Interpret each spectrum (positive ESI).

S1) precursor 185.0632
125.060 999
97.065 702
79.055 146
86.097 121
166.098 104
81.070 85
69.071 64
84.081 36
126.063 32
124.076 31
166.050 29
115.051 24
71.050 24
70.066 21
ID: Low-mass fragments fit 125.060 C7H9O2+, 97.065 C6H9O+, 81.070 C6H9+, 79.055 C6H7+, 69.071 C5H9+. No confident formula. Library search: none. Retention time: 31 s.

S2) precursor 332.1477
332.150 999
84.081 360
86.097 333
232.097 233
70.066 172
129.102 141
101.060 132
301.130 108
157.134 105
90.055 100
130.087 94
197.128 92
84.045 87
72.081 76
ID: Tentative composition C18H22NO5+. This scan alone may not settle the call. Estimated probability 0.65. Retention time: 32 s.
Peak assignments: 70.066 C4H8N+; 72.081 C4H10N+; 84.045 C4H6NO+; 84.081 C5H10N+; 86.097 C5H12N+; 90.055 C3H8NO2+; 101.060 C5H9O2+; 130.087 C6H12NO2+; 232.097 C13H14NO3+; 301.130 C17H19NO4+•; 332.150 C18H22NO5+ (precursor)

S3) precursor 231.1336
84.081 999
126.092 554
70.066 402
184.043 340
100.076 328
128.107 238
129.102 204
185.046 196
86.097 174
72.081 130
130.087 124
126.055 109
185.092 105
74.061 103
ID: C10H19N2O4+; most likely C10H18N2O4 as [M+H]+. No structure assigned. Class: Carboxylic acids and derivatives. Estimated probability 0.90. Retention time: 31 s.
Peak assignments: 70.066 C4H8N+; 72.081 C4H10N+; 74.061 C3H8NO+; 84.081 C5H10N+; 86.097 C5H12N+; 100.076 C5H10NO+; 126.055 C6H8NO2+; 126.092 C7H12NO+; 128.107 C7H14NO+; 129.102 C6H13N2O+; 130.087 C6H12NO2+; 185.092 C8H13N2O3+ (loss of C2H6O)
Candidates for C10H18N2O4 [M+H]+, with the chance of each: N,N'-Diacetyl-lysine, CC(=O)NCCCCC(NC(C)=O)C(=O)O (36%); not listed (64%)

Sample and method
Species: Rattus norvegicus
Mass spectrometer: Q Exactive
Treatment: prebiotic diet (GOS and polydextrose)
Latitude and longitude as deposited: 42.06 N, 87.67 W
Extract: methanol-water methanol-water (1:1)
Strain: Sprague Dawley
Material: feces
Time: time point 1
Method: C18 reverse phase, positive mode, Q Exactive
Study: ONR Primary - Stool and Plasma
